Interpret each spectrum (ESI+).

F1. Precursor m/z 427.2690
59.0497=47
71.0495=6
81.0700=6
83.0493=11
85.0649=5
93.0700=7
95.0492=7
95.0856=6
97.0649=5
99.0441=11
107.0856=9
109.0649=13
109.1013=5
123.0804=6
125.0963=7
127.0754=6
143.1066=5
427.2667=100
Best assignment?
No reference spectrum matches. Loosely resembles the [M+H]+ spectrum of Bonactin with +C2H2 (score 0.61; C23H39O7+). Candidate ion formulas, none certain: C23H39O7+ (100% of fragment height). Assuming C23H39O7+: fragment formulas: 143.1066 C8H15O2+, 127.0754 C7H11O2+, 109.1013 C8H13+, 109.0649 C7H9O+, 107.0856 C8H11+, 99.0441 C5H7O2+, 97.0649 C6H9O+, 95.0856 C7H11+, 95.0492 C6H7O+, 93.0700 C7H9+, 85.0649 C5H9O+, 83.0493 C5H7O+, 81.0700 C6H9+, 71.0495 C4H7O+, 59.0497 C3H7O+. Retention time: 3.6 min.

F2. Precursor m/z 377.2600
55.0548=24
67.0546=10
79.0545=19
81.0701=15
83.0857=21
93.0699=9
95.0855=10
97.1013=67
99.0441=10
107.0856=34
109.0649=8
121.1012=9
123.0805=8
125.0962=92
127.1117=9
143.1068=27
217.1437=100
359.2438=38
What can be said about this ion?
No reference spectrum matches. No formula scored well. Fragments with one fitting formula: 107.0856 C8H11+, 97.1013 C7H13+, 95.0855 C7H11+, 93.0699 C7H9+, 83.0857 C6H11+, 81.0701 C6H9+, 79.0545 C6H7+, 67.0546 C5H7+, 55.0548 C4H7+. Retention time: 3.6 min.

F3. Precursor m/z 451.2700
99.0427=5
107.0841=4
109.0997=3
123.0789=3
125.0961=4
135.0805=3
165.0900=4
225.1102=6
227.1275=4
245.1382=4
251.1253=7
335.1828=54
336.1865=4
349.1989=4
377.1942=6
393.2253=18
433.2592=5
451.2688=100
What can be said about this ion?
Best ion formula, uncertain: C25H39O7+. A better scan would help confirm this. Retention time: 3.6 min.

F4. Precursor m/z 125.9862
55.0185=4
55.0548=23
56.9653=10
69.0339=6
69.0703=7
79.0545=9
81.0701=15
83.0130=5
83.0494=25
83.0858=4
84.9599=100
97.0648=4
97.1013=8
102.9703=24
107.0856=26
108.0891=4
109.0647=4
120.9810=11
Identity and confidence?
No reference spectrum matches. No formula scored well. Retention time: 3.6 min.

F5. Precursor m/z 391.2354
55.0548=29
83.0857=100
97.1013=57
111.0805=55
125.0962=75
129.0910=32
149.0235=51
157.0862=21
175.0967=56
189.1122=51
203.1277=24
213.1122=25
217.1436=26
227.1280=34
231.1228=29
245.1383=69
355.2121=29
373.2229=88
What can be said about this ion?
Best ion formula, uncertain: C19H35O8+. Retention time: 3.6 min.
Peak formulas, by exact mass: 55.0548 C4H7+; 83.0857 C6H11+; 97.1013 C7H13+; 111.0805 C7H11O+; 129.0910 C7H13O2+; 149.0235 C8H5O3+; 157.0862 C8H13O3+; 175.0967 C8H15O4+; 189.1122 C9H17O4+; 203.1277 C10H19O4+ loss of C9H16O4; 213.1122 C11H17O4+ loss of C8H18O4; 217.1436 C11H21O4+ loss of C8H14O4; 227.1280 C12H19O4+ loss of C7H16O4; 231.1228 C11H19O5+ loss of C8H16O3; 245.1383 C12H21O5+ loss of C7H14O3; 355.2121 C19H31O6+ loss of 2 H2O; 373.2229 C19H33O7+ loss of H2O

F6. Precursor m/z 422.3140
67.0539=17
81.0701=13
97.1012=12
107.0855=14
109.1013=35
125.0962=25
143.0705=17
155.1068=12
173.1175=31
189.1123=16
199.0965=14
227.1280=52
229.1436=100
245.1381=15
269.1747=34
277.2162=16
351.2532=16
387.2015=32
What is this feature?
Likely the lipid MG 18:1;O3 (C21H40O7, [M+NH4]+). Retention time: 3.6 min.
Peak formulas, by exact mass: 67.0539 C5H7+; 81.0701 C6H9+; 97.1012 C7H13+; 107.0855 C8H11+; 109.1013 C8H13+; 143.0705 C7H11O3+; 155.1068 C9H15O2+; 173.1175 C9H17O3+; 189.1123 C9H17O4+; 199.0965 C10H15O4+; 227.1280 C12H19O4+ loss of C9H25NO3; 229.1436 C12H21O4+ loss of C9H23NO3; 277.2162 C18H29O2+ loss of C3H15NO5; 351.2532 C21H35O4+ loss of H9NO3

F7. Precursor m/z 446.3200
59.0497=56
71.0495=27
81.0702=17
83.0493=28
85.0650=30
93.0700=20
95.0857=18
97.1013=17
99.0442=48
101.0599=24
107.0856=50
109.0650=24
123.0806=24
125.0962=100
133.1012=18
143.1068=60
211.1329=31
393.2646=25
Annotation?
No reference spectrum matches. No formula scored well. Fragments with one fitting formula: 109.0650 C7H9O+, 107.0856 C8H11+, 101.0599 C5H9O2+, 97.1013 C7H13+, 95.0857 C7H11+, 93.0700 C7H9+, 85.0650 C5H9O+, 83.0493 C5H7O+, 81.0702 C6H9+, 71.0495 C4H7O+, 59.0497 C3H7O+. Retention time: 3.6 min.

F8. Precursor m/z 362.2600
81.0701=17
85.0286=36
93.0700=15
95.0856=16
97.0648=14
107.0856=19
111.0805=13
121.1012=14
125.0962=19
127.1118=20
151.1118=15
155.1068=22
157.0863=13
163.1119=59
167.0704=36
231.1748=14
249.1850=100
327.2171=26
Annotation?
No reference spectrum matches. No formula scored well. Fragments with one fitting formula: 157.0863 C8H13O3+, 107.0856 C8H11+, 95.0856 C7H11+, 93.0700 C7H9+, 85.0286 C4H5O2+, 81.0701 C6H9+. Retention time: 3.6 min.

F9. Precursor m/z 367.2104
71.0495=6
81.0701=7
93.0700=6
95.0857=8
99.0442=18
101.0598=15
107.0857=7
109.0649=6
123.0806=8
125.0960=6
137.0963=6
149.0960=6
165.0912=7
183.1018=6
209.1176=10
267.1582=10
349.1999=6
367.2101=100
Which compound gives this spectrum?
Likely formula C20H30O6 ([M+H]+, ion C20H31O6+). A better scan would help confirm this. Retention time: 3.6 min.
Peak formulas, by exact mass: 71.0495 C4H7O+; 81.0701 C6H9+; 93.0700 C7H9+; 95.0857 C7H11+; 99.0442 C5H7O2+; 101.0598 C5H9O2+; 107.0857 C8H11+; 109.0649 C7H9O+; 137.0963 C9H13O+; 149.0960 C10H13O+; 165.0912 C10H13O2+; 183.1018 C10H15O3+ loss of C10H16O3; 209.1176 C12H17O3+ loss of C8H14O3; 267.1582 C15H23O4+ loss of C5H8O2; 349.1999 C20H29O5+ loss of H2O; 367.2101 C20H31O6+ (precursor)

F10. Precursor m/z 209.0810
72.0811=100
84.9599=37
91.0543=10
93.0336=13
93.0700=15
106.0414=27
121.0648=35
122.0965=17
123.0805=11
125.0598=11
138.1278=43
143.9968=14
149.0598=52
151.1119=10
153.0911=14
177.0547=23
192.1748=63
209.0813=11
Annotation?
The ion is C11H13O4+. Much of the strong signal is not assigned to this ion. Retention time: 3.6 min.

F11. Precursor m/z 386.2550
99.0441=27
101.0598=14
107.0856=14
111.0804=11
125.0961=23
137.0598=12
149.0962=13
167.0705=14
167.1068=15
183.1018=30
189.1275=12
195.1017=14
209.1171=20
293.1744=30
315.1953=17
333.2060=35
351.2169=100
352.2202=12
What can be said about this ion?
Best ion formula, uncertain: C20H36NO6+. Retention time: 3.6 min.
Peak formulas, by exact mass: 99.0441 C5H7O2+; 101.0598 C5H9O2+; 107.0856 C8H11+; 111.0804 C7H11O+; 137.0598 C8H9O2+; 149.0962 C10H13O+; 167.0705 C9H11O3+; 167.1068 C10H15O2+; 183.1018 C10H15O3+; 189.1275 C13H17O+ loss of C7H19NO5; 195.1017 C11H15O3+ loss of C9H21NO3; 209.1171 C12H17O3+ loss of C8H19NO3; 293.1744 C17H25O4+ loss of C3H11NO2; 315.1953 C20H27O3+ loss of H9NO3; 333.2060 C20H29O4+ loss of 2 H2O + NH3; 351.2169 C20H31O5+ loss of H2O + NH3

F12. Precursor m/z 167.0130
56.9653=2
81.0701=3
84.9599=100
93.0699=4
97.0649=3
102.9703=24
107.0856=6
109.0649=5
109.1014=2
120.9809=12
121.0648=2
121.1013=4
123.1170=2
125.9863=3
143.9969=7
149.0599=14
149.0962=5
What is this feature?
Reads as inorganic or metal-containing ion. Retention time: 3.6 min.

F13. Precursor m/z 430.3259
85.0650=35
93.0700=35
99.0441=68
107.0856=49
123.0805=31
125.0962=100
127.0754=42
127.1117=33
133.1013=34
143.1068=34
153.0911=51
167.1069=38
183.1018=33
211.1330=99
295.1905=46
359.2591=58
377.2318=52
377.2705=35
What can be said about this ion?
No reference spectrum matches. No formula scored well. Fragments with one fitting formula: 107.0856 C8H11+, 93.0700 C7H9+, 85.0650 C5H9O+. Retention time: 3.6 min.

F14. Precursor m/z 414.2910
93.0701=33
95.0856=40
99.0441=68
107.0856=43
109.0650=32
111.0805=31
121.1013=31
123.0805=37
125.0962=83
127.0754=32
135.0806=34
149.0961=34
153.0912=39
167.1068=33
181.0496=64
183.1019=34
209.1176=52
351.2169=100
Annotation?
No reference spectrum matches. No formula scored well. Fragments with one fitting formula: 109.0650 C7H9O+, 107.0856 C8H11+, 95.0856 C7H11+, 93.0701 C7H9+. Retention time: 3.6 min.

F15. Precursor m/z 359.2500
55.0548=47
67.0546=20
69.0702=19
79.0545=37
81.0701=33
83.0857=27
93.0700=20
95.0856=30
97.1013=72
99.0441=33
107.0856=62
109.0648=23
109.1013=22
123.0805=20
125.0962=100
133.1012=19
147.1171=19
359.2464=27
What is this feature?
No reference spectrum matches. No formula scored well. Fragments with one fitting formula: 147.1171 C11H15+, 109.1013 C8H13+, 107.0856 C8H11+, 97.1013 C7H13+, 95.0856 C7H11+, 93.0700 C7H9+, 83.0857 C6H11+, 81.0701 C6H9+, 79.0545 C6H7+, 69.0702 C5H9+, 67.0546 C5H7+, 55.0548 C4H7+. Retention time: 3.6 min.

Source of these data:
Source: Homo sapiens
Mass spectrometer: Q Exactive
Method: C18 positive ESI, Q Exactive
Extract: ethanol-water (9:1)
Material: oral cavity
Clinical group: healthy
Dataset: Amerindians UrbanizationGradient
Keywords: feces, urine, skin, urban
MassIVE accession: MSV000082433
